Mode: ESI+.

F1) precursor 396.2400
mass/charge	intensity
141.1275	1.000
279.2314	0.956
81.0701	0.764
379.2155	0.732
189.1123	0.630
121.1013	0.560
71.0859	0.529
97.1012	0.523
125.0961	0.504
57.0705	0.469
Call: Tentative composition C18H38NO6S+. (p = 0.65). Elutes at 4.4 min.
Possible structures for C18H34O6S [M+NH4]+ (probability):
- CCCCCCCCC(=O)C(CCCCCCCC(=O)O)S(=O)(=O)O (in silico), p=12%
- 8-(3-octyloxiran-2-yl)-8-sulfooctanoic acid, CCCCCCCCC1OC1C(CCCCCCC(=O)O)S(=O)(=O)O, p=7%
- 9-(3-heptyloxiran-2-yl)-9-sulfononanoic acid, CCCCCCCC1OC1C(CCCCCCCC(=O)O)S(=O)(=O)O, p=4%
- other, p=77%

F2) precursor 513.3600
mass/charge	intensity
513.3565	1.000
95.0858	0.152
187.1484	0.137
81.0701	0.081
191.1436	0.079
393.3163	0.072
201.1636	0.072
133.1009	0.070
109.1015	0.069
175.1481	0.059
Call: Tentative composition C32H49O5+. (p = 0.88). Elutes at 4.4 min.
Possible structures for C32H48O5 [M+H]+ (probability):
- AKBA, CC(=O)OC1CCC2(C)C(CCC3(C)C2C(=O)C=C2C4C(C)C(C)CCC4(C)CCC23C)C1(C)C(=O)O, p=7%
- CC(=O)OCC12CCC(C3(C)CO3)C1C1CCC3C4(C)CCC(=O)C(C)(C=O)C4CCC3(C)C1(C)CC2, p=3%
- other, p=90%

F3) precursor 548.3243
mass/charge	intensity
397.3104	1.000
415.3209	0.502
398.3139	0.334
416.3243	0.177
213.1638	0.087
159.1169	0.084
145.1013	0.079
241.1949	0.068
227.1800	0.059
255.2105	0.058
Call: Ion C27H50NO8S+, likely [M+NH4]+ of C27H46O8S; structure open. Elutes at 4.4 min.

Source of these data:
Organism: Mus musculus
MS platform: Q Exactive
Preparation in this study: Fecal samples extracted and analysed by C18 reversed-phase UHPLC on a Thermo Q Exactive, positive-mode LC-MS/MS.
This injection: treatment: control (no sleep disruption); medium: high-fat diet; strain: C57BL/6N; time: day 4 of sleep disruption; method: C18 RP UHPLC, Q Exactive, positive mode; latitude and longitude as deposited: 42.06 N, 87.67 W; material: feces
Project: ONR MouseStudy
